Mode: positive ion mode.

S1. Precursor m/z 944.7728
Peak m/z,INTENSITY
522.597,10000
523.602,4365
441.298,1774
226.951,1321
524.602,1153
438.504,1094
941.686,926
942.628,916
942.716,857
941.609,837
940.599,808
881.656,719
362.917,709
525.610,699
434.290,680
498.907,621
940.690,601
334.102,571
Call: Ion formula probably C61H102NO6+. Observed at 639 s.
Assigned peaks: m/z 522.597 C36H76N+; m/z 441.298 C28H41O4+; m/z 438.504 C30H64N+; m/z 434.290 C25H40NO5+

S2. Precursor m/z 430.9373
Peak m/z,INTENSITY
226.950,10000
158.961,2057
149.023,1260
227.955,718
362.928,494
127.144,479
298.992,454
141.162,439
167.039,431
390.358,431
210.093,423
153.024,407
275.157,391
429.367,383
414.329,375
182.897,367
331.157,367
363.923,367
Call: Reads as inorganic or metal-containing ion. This scan alone may not settle the call. Observed at 657 s.

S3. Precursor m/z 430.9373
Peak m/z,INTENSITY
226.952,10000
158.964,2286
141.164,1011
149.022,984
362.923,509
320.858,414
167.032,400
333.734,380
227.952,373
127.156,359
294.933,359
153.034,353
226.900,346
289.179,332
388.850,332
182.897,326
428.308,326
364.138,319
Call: Reads as inorganic or metal-containing ion. Observed at 658 s.

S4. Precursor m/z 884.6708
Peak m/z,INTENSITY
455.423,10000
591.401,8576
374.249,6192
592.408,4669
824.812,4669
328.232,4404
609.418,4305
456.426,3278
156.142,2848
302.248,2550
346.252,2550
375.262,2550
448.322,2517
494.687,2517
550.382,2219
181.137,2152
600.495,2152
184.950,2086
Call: Ion formula probably C46H94NO14+. This scan alone may not settle the call. Observed at 661 s.

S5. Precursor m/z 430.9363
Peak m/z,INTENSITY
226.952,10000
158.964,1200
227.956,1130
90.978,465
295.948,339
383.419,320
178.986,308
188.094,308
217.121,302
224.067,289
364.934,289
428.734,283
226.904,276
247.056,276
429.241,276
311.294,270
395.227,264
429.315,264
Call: Reads as inorganic or metal-containing ion. Observed at 688 s.

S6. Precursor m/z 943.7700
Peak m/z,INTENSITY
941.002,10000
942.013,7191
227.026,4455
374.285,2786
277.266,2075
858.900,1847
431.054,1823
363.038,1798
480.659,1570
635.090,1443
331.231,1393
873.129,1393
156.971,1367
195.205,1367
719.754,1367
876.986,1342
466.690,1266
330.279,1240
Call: Ion formula probably C60H104NaO6+. Another ion of the same compound would help confirm this. Much of the strong signal is not assigned to this ion. Observed at 720 s.

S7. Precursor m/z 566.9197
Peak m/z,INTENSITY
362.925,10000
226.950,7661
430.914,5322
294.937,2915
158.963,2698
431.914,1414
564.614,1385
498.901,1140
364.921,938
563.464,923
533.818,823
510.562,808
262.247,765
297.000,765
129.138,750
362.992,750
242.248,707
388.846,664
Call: Reads as inorganic or metal-containing ion. This scan alone may not settle the call. Observed at 724 s.

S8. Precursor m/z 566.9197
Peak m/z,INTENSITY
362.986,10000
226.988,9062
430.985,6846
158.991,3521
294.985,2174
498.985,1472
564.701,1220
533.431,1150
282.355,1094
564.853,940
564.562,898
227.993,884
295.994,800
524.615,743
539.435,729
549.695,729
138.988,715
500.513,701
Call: Reads as inorganic or metal-containing ion. This scan alone may not settle the call. Observed at 726 s.

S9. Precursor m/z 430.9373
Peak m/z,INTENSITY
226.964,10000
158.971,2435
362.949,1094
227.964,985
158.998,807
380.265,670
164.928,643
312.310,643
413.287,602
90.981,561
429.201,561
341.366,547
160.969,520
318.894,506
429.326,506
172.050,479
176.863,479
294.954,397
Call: Reads as inorganic or metal-containing ion. This scan alone may not settle the call. Observed at 751 s.

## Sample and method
Species: Cyanobacteria
Instrument: maXis
Preparation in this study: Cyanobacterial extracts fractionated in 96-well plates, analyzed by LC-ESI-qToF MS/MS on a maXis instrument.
Run details: method: LC-ESI-qToF MS/MS, maXis
Title: Cyanobacteria
Accession: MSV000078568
